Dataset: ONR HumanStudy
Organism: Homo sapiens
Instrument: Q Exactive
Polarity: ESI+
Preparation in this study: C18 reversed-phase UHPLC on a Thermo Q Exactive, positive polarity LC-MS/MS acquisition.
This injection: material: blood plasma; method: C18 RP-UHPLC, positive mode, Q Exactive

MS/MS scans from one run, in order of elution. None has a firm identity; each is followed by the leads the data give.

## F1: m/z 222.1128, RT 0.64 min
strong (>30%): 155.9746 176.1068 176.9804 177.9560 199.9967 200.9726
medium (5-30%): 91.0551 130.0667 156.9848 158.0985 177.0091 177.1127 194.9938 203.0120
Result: Best ion formula, uncertain: C12H16NO3+. Some main peaks are unassigned, so the spectrum may be mixed.

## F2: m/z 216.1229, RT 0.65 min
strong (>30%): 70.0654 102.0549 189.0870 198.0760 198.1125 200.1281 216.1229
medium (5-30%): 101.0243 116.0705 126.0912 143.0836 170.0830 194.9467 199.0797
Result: Best ion formula, uncertain: C10H18NO4+. This ion alone may not settle the call.

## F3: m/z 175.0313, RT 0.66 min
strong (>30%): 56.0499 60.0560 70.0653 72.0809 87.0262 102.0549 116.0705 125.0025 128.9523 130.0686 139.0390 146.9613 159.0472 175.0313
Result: Small ions: 102.0549 C4H8NO2+. Formula: undetermined. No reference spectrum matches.

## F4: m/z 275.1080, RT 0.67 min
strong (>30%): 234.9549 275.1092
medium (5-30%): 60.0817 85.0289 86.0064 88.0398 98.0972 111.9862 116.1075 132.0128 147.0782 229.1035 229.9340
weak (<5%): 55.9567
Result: Losses from the precursor: CH2O2 to 229.1035. Small ions: 116.1075 C6H14NO+, 98.0972 C6H12N+, 88.0398 C3H6NO2+, 85.0289 C4H5O2+, 60.0817 C3H10N+. Often a marker: 85.0289 (the acylcarnitine marker); isomers are possible. Formula: undetermined. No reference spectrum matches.

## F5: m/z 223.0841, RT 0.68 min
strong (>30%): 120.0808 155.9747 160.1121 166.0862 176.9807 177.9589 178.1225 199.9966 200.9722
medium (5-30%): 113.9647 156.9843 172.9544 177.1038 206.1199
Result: Small ions: 120.0808 C8H10N+. Often a marker: 120.0808 (phenylalanine immonium); isomers are possible. Formula: undetermined. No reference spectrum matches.

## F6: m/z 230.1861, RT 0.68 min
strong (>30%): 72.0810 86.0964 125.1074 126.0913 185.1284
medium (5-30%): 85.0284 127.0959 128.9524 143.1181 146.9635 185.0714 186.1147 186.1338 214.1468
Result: Best ion formula, uncertain: C11H24N3O2+.
Annotated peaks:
- 72.0810 C4H10N+
- 85.0284 C4H5O2+
- 86.0964 C5H12N+
- 125.1074 C7H13N2+
- 126.0913 C7H12NO+
- 143.1181 C7H15N2O+ loss of C4H9NO
- 185.1284 C9H17N2O2+ loss of C2H7N

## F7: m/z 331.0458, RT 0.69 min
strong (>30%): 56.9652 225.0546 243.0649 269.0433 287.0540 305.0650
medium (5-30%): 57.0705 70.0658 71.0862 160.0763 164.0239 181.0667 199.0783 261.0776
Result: Small ions: 71.0862 C5H11+, 70.0658 C4H8N+, 57.0705 C4H9+. Often a marker: 70.0658 (proline immonium); isomers are possible. Formula: undetermined. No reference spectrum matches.

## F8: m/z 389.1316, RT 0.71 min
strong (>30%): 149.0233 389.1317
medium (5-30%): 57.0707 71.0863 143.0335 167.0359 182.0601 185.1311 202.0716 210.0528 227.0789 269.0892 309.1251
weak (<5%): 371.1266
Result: Ion C17H22N2NaO7+, likely [M+Na]+ of C17H22N2O7; structure open.
Annotated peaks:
- 57.0707 C4H9+
- 71.0863 C5H11+
- 143.0335 C6H7O4+
- 149.0233 C8H5O3+
- 182.0601 C12H8NO+
- 202.0716 C8H12NO5+
- 210.0528 C11H9NNaO2+
- 227.0789 C11H12N2NaO2+
- 269.0892 C13H14N2NaO3+
- 389.1317 C17H22N2NaO7+ precursor
Candidates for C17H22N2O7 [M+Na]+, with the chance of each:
- O=C(O)C(Cc1c[nH]c2ccccc12)NC1OC(CO)C(O)C(O)C1O, p=0.15
- O=CC(NC(Cc1c[nH]c2ccccc12)C(=O)O)C(O)C(O)C(O)CO (in silico), p=0.09
- O=C(O)C1Cc2c([nH]c3ccccc23)C(C(O)C(O)C(O)C(O)CO)N1, p=0.03
- none of these, p=0.73

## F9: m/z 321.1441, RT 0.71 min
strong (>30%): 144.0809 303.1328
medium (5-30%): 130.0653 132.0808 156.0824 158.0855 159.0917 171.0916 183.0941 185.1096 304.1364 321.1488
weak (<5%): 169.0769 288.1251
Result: Best ion formula, uncertain: C16H21N2O5+. The call may need more than this one scan.
Annotated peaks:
- 130.0653 C9H8N+
- 132.0808 C9H10N+
- 144.0809 C10H10N+
- 159.0917 C10H11N2+
- 169.0769 C11H9N2+
- 171.0916 C11H11N2+
- 303.1328 C16H19N2O4+ loss of H2O
Candidates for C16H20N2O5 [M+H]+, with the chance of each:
- NC(Cc1cn(C2CC(O)C(CO)O2)c2ccccc12)C(=O)O (in silico), p=0.10
- none of these, p=0.90

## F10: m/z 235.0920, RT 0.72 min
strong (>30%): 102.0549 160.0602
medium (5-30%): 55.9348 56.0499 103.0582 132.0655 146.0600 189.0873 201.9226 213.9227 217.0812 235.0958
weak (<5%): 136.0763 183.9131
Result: [M+H]+ of C8H14N2O6; best candidate, uncertain: Ethylenediaminetriacetic acid, O=C(O)CNCCN(CC(=O)O)CC(=O)O.
Annotated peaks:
- 56.0499 C3H6N+
- 102.0549 C4H8NO2+
- 132.0655 C5H10NO3+
- 160.0602 C6H10NO4+ loss of C2H5NO2
- 189.0873 C7H13N2O4+ loss of CH2O2
- 217.0812 C8H13N2O5+ loss of H2O
Candidates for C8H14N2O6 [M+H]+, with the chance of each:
- Ethylenediaminetriacetic acid, O=C(O)CNCCN(CC(=O)O)CC(=O)O, p=0.69
- none of these, p=0.31

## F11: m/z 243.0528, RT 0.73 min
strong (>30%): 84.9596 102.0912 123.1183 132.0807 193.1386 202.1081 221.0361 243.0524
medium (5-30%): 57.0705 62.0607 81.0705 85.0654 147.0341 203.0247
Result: Best ion formula, uncertain: C11H12KN2O2+. This ion alone may not settle the call.

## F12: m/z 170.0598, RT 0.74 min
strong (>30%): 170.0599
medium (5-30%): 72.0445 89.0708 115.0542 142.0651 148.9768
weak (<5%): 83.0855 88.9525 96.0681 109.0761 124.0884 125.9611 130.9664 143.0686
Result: Best ion formula, uncertain: C11H8NO+. May be an in-source fragment.

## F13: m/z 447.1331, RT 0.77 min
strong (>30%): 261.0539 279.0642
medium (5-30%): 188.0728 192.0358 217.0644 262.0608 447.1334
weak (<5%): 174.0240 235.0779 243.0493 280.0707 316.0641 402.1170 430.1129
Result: Ranked ion formulas (unconfirmed): C20H23N4O6S+ 0.31. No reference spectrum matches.

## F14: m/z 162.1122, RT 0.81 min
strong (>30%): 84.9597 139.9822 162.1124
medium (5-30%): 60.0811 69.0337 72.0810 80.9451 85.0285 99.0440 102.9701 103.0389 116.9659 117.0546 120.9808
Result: The ion is C7H16NO3+. Some main peaks are unassigned, so the spectrum may be mixed.

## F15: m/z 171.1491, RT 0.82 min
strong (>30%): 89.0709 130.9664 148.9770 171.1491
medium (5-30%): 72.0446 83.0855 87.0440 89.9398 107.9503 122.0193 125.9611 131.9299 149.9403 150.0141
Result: Best ion formula, uncertain: C9H19N2O+. A better scan would help confirm this. Some main peaks are unassigned, so the spectrum may be mixed.
